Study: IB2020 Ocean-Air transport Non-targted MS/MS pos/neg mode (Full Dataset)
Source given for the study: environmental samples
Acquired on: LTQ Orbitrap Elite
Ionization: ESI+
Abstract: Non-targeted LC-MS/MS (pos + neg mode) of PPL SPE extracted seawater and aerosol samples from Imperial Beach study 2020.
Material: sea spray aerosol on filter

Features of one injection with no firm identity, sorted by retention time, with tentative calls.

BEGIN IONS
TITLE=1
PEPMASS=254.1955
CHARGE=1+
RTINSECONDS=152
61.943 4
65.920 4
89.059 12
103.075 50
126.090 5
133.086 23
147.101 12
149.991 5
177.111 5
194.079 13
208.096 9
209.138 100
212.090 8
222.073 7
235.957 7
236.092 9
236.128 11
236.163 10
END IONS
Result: C11H28NO5+; most likely C11H24O5 as [M+NH4]+. No structure assigned. Likely class: Organooxygen compounds.
Assigned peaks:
- 89.059 = C4H9O2+
- 103.075 = C5H11O2+
- 133.086 = C6H13O3+
- 177.111 = C8H17O4+ (loss of C3H11NO)
- 209.138 = C9H21O5+ (loss of C2H7N)
Ranked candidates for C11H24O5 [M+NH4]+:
- 15% 1-[2-[2-(2-ethoxyethoxy)ethoxy]ethoxy]-2-methoxyethane, CCOCCOCCOCCOCCOC
- 85% something else

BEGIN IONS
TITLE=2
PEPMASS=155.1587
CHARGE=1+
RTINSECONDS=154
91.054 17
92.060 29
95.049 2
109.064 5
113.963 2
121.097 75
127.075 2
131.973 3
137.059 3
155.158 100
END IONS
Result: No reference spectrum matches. Formula: undetermined.

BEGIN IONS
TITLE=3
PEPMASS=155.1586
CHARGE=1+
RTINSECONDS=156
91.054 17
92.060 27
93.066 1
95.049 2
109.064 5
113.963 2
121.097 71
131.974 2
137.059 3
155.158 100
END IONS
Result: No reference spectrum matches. Formula: undetermined.

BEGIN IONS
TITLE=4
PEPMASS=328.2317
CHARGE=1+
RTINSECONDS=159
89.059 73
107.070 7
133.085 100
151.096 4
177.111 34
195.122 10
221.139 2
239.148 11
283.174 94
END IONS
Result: [M+NH4]+ of C14H30O7; best candidate, uncertain: CCOCCOCCOCCOCCOCCOCCO. Likely class: Organooxygen compounds.
Assigned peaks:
- 89.059 = C4H9O2+
- 107.070 = C4H11O3+
- 133.085 = C6H13O3+
- 177.111 = C8H17O4+
- 195.122 = C8H19O5+
- 239.148 = C10H23O6+ (loss of C4H11NO)
- 283.174 = C12H27O7+ (loss of C2H7N)
Ranked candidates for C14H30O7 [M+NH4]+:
- 63% CCOCCOCCOCCOCCOCCOCCO
- 37% something else

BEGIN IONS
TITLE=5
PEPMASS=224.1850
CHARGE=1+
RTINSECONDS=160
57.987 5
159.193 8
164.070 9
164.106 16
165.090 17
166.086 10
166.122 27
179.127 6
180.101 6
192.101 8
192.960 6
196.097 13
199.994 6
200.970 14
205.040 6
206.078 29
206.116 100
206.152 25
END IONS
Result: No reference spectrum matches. Formula: undetermined.

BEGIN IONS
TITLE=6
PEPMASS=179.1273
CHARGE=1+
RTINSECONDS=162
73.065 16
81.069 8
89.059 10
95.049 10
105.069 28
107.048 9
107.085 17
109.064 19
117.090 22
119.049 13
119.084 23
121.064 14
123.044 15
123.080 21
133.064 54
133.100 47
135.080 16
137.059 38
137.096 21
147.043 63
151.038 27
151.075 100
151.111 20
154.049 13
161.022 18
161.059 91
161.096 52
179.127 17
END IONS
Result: The ion is C8H19O4+.

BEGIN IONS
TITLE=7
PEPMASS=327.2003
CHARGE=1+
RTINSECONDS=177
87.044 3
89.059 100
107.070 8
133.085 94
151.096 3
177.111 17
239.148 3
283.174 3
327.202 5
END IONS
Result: Likely heptaethylene glycol, OCCOCCOCCOCCOCCOCCOCCO or a close isomer (C14H30O8, [M+H]+).
Assigned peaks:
- 89.059 = C4H9O2+
- 107.070 = C4H11O3+
- 133.085 = C6H13O3+
- 177.111 = C8H17O4+
- 327.202 = precursor
Ranked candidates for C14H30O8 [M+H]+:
- 43% heptaethylene glycol, OCCOCCOCCOCCOCCOCCOCCO
- 57% something else

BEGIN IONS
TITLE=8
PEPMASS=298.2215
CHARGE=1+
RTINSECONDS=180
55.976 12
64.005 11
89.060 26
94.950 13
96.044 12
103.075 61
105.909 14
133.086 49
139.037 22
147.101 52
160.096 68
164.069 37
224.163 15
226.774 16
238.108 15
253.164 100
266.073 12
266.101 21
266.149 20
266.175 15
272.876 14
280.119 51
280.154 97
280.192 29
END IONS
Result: Best ion formula, uncertain: C13H32NO6+. A better scan would help confirm this.

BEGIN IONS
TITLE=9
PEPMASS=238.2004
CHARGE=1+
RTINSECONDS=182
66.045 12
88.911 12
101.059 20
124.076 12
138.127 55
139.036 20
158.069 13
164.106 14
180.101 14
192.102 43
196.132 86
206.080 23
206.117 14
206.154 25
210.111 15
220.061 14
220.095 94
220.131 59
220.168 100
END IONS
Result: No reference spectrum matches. Formula: undetermined.

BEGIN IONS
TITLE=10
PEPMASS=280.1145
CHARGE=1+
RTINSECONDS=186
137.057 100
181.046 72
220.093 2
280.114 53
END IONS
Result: C12H19NNaO5+; most likely C12H19NO5 as [M+Na]+. No structure assigned. Likely class: Carboxylic acids and derivatives.
Assigned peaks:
- 137.057 = C6H10NaO2+
- 181.046 = C7H10NaO4+ (loss of C5H9NO)
- 280.114 = precursor

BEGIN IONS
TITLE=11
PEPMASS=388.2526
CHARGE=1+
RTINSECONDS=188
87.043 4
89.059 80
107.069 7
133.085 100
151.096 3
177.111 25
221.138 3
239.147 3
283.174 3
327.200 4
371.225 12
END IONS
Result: Likely Octaethylene glycol, OCCOCCOCCOCCOCCOCCOCCOCCO (C16H34O9, [M+NH4]+). Likely class: Organooxygen compounds.
Assigned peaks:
- 89.059 = C4H9O2+ (piece *CCOCCO)
- 107.069 = C4H11O3+ (piece *OCCOCCO)
- 133.085 = C6H13O3+ (piece *CCOCCOCCO)
- 177.111 = C8H17O4+ (piece *CCOCCOCCOCCO)
- 327.200 = C14H31O8+ (piece *OCCOCCOCCOCCOCCOCCOCCO)
- 371.225 = C16H35O9+ (loss of NH3)
Ranked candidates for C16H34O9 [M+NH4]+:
- 89% Octaethylene glycol, OCCOCCOCCOCCOCCOCCOCCOCCO
- 11% something else

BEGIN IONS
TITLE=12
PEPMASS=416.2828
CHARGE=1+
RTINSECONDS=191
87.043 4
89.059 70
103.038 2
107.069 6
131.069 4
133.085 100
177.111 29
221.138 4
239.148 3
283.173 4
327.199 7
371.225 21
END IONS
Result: C18H42NO9+; most likely C18H38O9 as [M+NH4]+. No structure assigned.
Assigned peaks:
- 87.043 = C4H7O2+
- 89.059 = C4H9O2+
- 107.069 = C4H11O3+
- 131.069 = C6H11O3+
- 133.085 = C6H13O3+
- 177.111 = C8H17O4+
- 283.173 = C12H27O7+
- 327.199 = C14H31O8+ (loss of C4H11NO)
- 371.225 = C16H35O9+ (loss of C2H7N)
Ranked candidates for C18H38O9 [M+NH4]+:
- 41% 3,6,9,12,15,18,21,24-octaoxahexacosan-1-ol, CCOCCOCCOCCOCCOCCOCCOCCOCCO
- 59% something else

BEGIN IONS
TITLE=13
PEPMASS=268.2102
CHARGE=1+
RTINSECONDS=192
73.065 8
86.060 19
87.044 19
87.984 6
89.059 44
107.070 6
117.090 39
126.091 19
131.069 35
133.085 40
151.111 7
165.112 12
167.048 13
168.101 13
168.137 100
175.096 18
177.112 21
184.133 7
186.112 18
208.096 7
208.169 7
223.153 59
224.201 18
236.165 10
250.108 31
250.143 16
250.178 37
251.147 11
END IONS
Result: Best ion formula, uncertain: C12H30NO5+.
Assigned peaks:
- 73.065 = C4H9O+
- 87.044 = C4H7O2+
- 89.059 = C4H9O2+
- 107.070 = C4H11O3+
- 117.090 = C6H13O2+
- 131.069 = C6H11O3+
- 133.085 = C6H13O3+
- 151.111 = C10H15O+
- 165.112 = C7H17O4+
- 168.137 = C10H18NO+
- 184.133 = C10H18NO2+ (loss of C2H12O3)
- 223.153 = C10H23O5+ (loss of C2H7N)

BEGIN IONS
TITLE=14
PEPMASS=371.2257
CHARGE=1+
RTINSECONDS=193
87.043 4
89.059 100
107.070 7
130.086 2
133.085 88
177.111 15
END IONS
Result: [M+H]+ of C16H34O9; best candidate, uncertain: Octaethylene glycol, OCCOCCOCCOCCOCCOCCOCCOCCO.
Assigned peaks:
- 89.059 = C4H9O2+
- 107.070 = C4H11O3+
- 133.085 = C6H13O3+
- 177.111 = C8H17O4+
Ranked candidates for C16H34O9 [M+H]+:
- 57% Octaethylene glycol, OCCOCCOCCOCCOCCOCCOCCOCCO
- 43% something else

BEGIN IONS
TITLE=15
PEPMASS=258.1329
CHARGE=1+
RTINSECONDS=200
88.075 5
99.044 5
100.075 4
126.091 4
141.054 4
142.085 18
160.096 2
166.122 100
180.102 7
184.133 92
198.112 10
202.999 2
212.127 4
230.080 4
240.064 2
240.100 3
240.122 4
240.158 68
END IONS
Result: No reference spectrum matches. Formula: undetermined. Losses from the precursor: C2H2O3 to 184.133. Fragments with one fitting formula: 166.122 C10H16NO+, 142.085 C7H12NO2+.

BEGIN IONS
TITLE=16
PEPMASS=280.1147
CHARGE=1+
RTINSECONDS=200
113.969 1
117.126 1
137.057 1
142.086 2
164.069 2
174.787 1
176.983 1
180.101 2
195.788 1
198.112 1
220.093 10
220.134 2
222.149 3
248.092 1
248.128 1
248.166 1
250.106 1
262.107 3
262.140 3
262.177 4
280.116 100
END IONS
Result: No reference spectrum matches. Formula: undetermined. Losses from the precursor: C2H4O2 to 220.093. Fragments with one fitting formula: 142.086 C7H12NO2+.

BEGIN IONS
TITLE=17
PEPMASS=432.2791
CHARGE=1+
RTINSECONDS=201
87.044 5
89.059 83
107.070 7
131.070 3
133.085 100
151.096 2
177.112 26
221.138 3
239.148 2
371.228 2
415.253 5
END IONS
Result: Likely Nonaethylene glycol, OCCOCCOCCOCCOCCOCCOCCOCCOCCO (C18H38O10, [M+NH4]+).
Assigned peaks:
- 87.044 = C4H7O2+
- 89.059 = C4H9O2+ (piece *CCOCCO)
- 107.070 = C4H11O3+ (piece *OCCOCCO)
- 133.085 = C6H13O3+ (piece *CCOCCOCCO)
- 177.112 = C8H17O4+ (piece *CCOCCOCCOCCO)
- 415.253 = C18H39O10+ (loss of NH3)
Ranked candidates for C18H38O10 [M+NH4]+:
- 88% Nonaethylene glycol, OCCOCCOCCOCCOCCOCCOCCOCCOCCO
- 12% something else

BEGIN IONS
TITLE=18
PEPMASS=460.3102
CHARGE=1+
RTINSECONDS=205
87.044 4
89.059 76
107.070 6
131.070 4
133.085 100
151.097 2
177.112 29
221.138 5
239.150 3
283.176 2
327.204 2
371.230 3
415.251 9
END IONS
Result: [M+NH4]+ of C20H42O10; best candidate, uncertain: PEG-10EO, CCOCCOCCOCCOCCOCCOCCOCCOCCOCCO. Likely class: Organooxygen compounds.
Assigned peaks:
- 87.044 = C4H7O2+
- 89.059 = C4H9O2+
- 107.070 = C4H11O3+
- 133.085 = C6H13O3+
- 177.112 = C8H17O4+
- 221.138 = C10H21O5+
- 415.251 = C18H39O10+ (loss of C2H7N)
Ranked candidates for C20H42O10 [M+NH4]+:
- 54% PEG-10EO, CCOCCOCCOCCOCCOCCOCCOCCOCCOCCO
- 46% something else

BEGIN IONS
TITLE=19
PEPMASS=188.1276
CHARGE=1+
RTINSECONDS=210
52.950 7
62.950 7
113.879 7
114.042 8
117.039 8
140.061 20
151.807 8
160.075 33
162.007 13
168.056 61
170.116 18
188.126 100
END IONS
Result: The ion is C9H18NO3+. A better scan would help confirm this.
